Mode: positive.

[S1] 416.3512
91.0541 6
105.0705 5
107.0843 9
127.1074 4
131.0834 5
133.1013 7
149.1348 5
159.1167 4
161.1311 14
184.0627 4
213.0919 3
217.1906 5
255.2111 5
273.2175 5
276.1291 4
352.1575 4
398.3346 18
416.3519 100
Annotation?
Tentative composition C27H46NO2+. Elutes at 3.4 min.

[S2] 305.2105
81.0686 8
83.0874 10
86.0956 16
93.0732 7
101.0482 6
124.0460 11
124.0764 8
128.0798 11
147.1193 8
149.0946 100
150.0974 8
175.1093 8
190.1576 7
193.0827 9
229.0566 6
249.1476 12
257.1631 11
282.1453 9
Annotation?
Precursor loses C4H8 to 249.1476. By mass alone: 86.0956 C5H12N+. Commonly read as 86.0956 (leucine or isoleucine immonium), though other structures fit. Elutes at 3.4 min.

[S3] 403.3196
159.1161 8 C12H15+
173.1296 5
199.1454 7
213.1626 6 C16H21+
227.1781 9 C17H23+
239.1777 5
241.1947 7 C18H25+
253.1935 10
257.1872 5
349.2900 10 C26H37+ loss of 3 H2O
367.2989 16 C26H39O+ loss of 2 H2O
368.3076 4
385.3094 100 C26H41O2+ loss of H2O
386.3150 21
387.3181 4
400.3557 4
401.3553 5
403.3206 20 C26H43O3+ precursor
Best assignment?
[M+H-2H2O]+ of C26H46O5; a weak lead is CC(CCC(O)CCO)C1CCC2C3C(O)CC4CC(O)CCC4(C)C3CC(O)C12C or something close to it. Confidence 0.63. Elutes at 3.4 min.

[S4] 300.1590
79.0539 21 C6H7+
93.0677 12
95.0835 10
112.0754 48 C6H10NO+
113.0791 15
115.0547 35 C9H7+
131.0530 16
141.0696 100 C11H9+
153.0939 10
155.0831 11
163.1467 13 C12H19+
169.0633 31 C12H9O+
170.0719 13 C12H10O+•
188.0752 16
215.0720 40
223.1705 11
284.1742 18
300.1605 43 C18H22NO3+ precursor
Annotation?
Ion C18H22NO3+, likely [M+H]+ of C18H21NO3; structure open. Confidence 0.82. Elutes at 3.4 min.

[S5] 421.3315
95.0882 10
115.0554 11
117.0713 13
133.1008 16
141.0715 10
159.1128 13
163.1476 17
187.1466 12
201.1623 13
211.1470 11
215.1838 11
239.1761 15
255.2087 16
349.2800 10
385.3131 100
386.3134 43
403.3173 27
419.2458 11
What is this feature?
Composition C26H45O4+; not identified further. Elutes at 3.4 min.

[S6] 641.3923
132.0816 3
133.0881 3
164.1068 19 C10H14NO+
165.1093 3
166.0867 10 C9H12NO2+
180.1026 7
206.1176 36 C12H16NO2+
207.1226 3
224.0948 3
224.1283 27 C12H18NO3+
225.1325 4
289.1866 2
349.2123 100 C19H29N2O4+
350.2142 23
351.2206 4
Which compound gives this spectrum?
Ion C35H53N4O7+, likely [M+H]+ of C35H52N4O7; structure open. Class: Tetrapyrroles and derivatives. Confidence 0.75. Elutes at 3.4 min.

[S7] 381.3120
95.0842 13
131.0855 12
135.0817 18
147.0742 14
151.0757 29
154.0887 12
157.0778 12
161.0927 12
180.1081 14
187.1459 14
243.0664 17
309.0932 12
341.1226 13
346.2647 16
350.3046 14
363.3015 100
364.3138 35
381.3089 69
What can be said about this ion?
Tentative composition C22H41N2O3+. This scan alone may not settle the call. Elutes at 3.4 min.

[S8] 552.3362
92.0604 6
105.0685 10 C8H9+
131.0875 7 C7H15S+
145.0985 11
161.1313 13 C12H17+
173.1309 11 C13H17+
201.1629 11 C15H21+
227.1818 11 C14H27S+
255.2117 8 C16H31S+
395.2871 16
499.3052 10 C27H47O6S+ loss of C3H3N
516.3115 68 C30H46NO4S+ loss of 2 H2O
517.3162 33
518.3113 16
534.3257 91 C30H48NO5S+ loss of H2O
535.3244 50
536.3330 14
552.3351 100 C30H50NO6S+ precursor
What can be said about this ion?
Tentative composition C30H50NO6S+. Confidence 0.58. Elutes at 3.4 min.

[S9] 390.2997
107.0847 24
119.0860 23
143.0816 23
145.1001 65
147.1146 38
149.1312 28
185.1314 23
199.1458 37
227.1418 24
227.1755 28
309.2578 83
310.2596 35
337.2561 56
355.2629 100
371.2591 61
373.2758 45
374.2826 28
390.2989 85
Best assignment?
Composition C24H40NO3+; not identified further. Elutes at 3.4 min.

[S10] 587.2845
197.1098 9
211.1235 5 C14H15N2+
212.1250 3
239.1203 4
240.1221 6 C12H18NO4+
255.1111 6 C15H15N2O2+
255.1477 4 C16H19N2O+
256.1215 10
271.1403 6
299.1392 75 C17H19N2O3+
300.1436 16
301.1553 5 C17H21N2O3+
332.1727 9 C21H22N3O+
454.2294 4 C25H32N3O5+
455.2444 3
465.2187 4 C30H29N2O3+
585.2562 4
587.2847 100 C33H39N4O6+ precursor
Identity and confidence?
Tentative composition C33H39N4O6+. Class: Tetrapyrroles and derivatives. Confidence 0.59. Elutes at 3.5 min.
Ranked candidates for C33H38N4O6 [M+H]+: CC=C1C(=Cc2[nH]c(C=c3[nH]c(=CC4=NC(=O)C(CC)=C4C)c(C)c3CCC(=O)O)c(CCC(=O)O)c2C)N=C(O)C1C 0.20 | CCC1=C(C)C(C=c2[nH]c(=Cc3[nH]c(C=C4NC(=O)C(C)=C4CC)c(C)c3CCC(=O)O)c(CCC(=O)O)c2C)=NC1=O 0.06 | something else 0.74

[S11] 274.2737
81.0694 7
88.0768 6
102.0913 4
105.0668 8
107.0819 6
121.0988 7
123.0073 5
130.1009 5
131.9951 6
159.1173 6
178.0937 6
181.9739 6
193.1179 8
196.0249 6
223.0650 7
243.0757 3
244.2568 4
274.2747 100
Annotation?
Tentative composition C16H36NO2+. Elutes at 3.6 min.

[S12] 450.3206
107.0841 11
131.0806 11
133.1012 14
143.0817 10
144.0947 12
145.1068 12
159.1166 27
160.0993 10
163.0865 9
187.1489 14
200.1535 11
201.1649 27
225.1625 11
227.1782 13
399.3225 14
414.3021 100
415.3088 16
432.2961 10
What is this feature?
Tentative composition C26H44NO5+. This scan alone may not settle the call. Elutes at 3.6 min.

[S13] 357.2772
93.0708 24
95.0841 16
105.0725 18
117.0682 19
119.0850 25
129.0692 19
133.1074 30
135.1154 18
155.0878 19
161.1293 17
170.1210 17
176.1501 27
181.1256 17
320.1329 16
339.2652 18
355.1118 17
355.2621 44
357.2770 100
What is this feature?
Precursor loses H2O to 339.2652. By mass alone: 129.0692 C10H9+, 119.0850 C9H11+. Elutes at 3.6 min.

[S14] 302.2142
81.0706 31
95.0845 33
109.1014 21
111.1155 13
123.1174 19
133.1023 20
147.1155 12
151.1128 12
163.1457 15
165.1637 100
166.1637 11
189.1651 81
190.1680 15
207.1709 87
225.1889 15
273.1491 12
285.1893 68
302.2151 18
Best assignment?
By mass alone: 165.1637 C12H21+, 123.1174 C9H15+, 111.1155 C8H15+, 109.1014 C8H13+, 95.0845 C7H11+, 81.0706 C6H9+. Elutes at 3.7 min.

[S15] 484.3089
81.0694 10 C6H9+
83.0824 5
85.0296 6
93.0672 5
103.0375 7
126.0203 7
135.1140 6
149.0971 7
162.1122 100 C7H16NO3+
163.0716 5
180.0917 6
189.1292 7 C10H21OS+
281.1516 5
329.1643 5
341.2695 5
426.1884 10
466.2995 29 C26H44NO4S+ loss of H2O
467.3082 11
Identity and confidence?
[M+H]+ of C26H45NO5S; a weak lead is Taurolithocholic acid, CC(CCC(=O)NCCS(=O)(=O)O)C1CCC2C3CCC4CC(O)CCC4(C)C3CCC12C or something close to it. Confidence 0.56. Elutes at 3.7 min.
Ranked candidates for C26H45NO5S [M+H]+: Taurolithocholic acid, CC(CCC(=O)NCCS(=O)(=O)O)C1CCC2C3CCC4CC(O)CCC4(C)C3CCC12C 0.08 | CC(CCC(=O)NCCS(=O)(=O)O)C1CCC2C3C(O)CC4CCCCC4(C)C3CCC12C 0.05 | something else 0.87

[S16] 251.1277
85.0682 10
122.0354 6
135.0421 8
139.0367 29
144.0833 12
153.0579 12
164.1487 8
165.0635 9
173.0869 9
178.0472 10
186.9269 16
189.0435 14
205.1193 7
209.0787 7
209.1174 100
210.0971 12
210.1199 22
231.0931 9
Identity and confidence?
Composition C14H19O4+; not identified further. Much of the strong signal is not assigned to this ion. Elutes at 3.7 min.

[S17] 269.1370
100.1052 5
130.0640 10
135.0434 9 C8H7O2+
139.0383 24 C7H7O3+
141.0545 6 C7H9O3+
147.0689 6
153.0551 15 C8H9O3+
189.1026 6
192.0876 8
193.0800 15
200.1070 7
209.1158 100 C12H17O3+ loss of C2H4O2
210.1191 28
211.0841 8
231.0977 5
234.0803 7
251.1282 14 C14H19O4+ loss of H2O
253.0649 5
Best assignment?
Tentative composition C14H21O5+. This ion alone may not settle the call. Confidence 0.78. Elutes at 3.7 min.

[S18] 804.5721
155.0101 2
356.2963 4
411.2552 2
412.2578 2
413.2637 100 C24H38NaO4+
414.2961 67 C24H41NNaO3+
415.2962 18
416.2967 2
432.3069 3
What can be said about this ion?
Ion C48H79NNaO7+, likely [M+Na]+ of C48H79NO7; structure open. This ion alone may not settle the call. Confidence 0.77. Elutes at 3.7 min.

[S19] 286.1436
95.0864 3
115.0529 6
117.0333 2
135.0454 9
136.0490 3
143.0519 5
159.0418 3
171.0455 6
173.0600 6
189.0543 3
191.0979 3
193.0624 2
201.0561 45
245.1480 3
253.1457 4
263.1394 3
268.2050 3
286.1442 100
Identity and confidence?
Composition C17H20NO3+; not identified further. Elutes at 3.8 min.

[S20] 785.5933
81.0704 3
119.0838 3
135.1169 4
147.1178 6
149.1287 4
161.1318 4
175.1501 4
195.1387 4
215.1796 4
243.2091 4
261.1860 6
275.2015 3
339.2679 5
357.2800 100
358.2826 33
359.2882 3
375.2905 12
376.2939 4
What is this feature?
Composition C48H81O8+; not identified further. This scan alone may not settle the call. Elutes at 3.8 min.

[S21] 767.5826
109.1024 4
121.0978 7
131.0862 4
133.1013 7 C10H13+
135.1187 6
147.1156 9 C11H15+
161.1330 6 C12H17+
175.1507 4
181.1246 6
215.1804 8
229.1984 3
247.1656 4
261.1841 5 C17H25O2+
339.2667 13 C24H35O+
357.2798 100 C24H37O2+
358.2810 18
375.2914 27
376.2937 6
Which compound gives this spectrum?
Composition C48H79O7+; not identified further. This scan alone may not settle the call. Confidence 0.96. Elutes at 3.8 min.

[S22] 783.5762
145.1006 23 C11H13+
147.1163 8 C11H15+
149.1312 11 C11H17+
199.1492 8
201.1626 8 C15H21+
213.1631 11 C16H21+
215.1771 11
309.2574 79 C23H33+
310.2610 18
327.2673 8 C23H35O+
337.2521 25 C24H33O+
355.2634 72 C24H35O2+
356.2677 14
357.2764 8 C24H37O2+
373.2733 72 C24H37O3+
374.2781 22
391.2857 100
392.2884 26
Which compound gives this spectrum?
Tentative composition C48H79O8+. This scan alone may not settle the call. Confidence 0.83. Elutes at 3.9 min.

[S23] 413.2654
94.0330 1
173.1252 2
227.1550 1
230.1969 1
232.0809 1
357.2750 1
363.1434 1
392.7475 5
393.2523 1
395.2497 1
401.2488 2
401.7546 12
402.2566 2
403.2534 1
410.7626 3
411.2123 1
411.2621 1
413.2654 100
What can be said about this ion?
Tentative composition C24H38NaO4+. This scan alone may not settle the call. Elutes at 3.9 min.

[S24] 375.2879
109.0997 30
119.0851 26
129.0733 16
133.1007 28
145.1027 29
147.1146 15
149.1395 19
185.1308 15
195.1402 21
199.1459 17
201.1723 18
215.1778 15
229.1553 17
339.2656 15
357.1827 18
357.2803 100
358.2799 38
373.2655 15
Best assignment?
Composition C24H39O3+; not identified further. Much of the strong signal is not assigned to this ion. Elutes at 3.9 min.

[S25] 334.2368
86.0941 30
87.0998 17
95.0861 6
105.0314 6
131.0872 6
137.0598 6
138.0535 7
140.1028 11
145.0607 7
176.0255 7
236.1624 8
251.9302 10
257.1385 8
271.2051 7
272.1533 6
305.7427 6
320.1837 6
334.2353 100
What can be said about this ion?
Tentative composition C20H32NO3+. The call may need more than this one scan. Elutes at 3.9 min.

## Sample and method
Source: Homo sapiens
Mass spectrometer: maXis
Method: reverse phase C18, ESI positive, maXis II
Material: feces
Extract: methanol-water (1:1)
Clinical group: healthy
Dataset: twin study
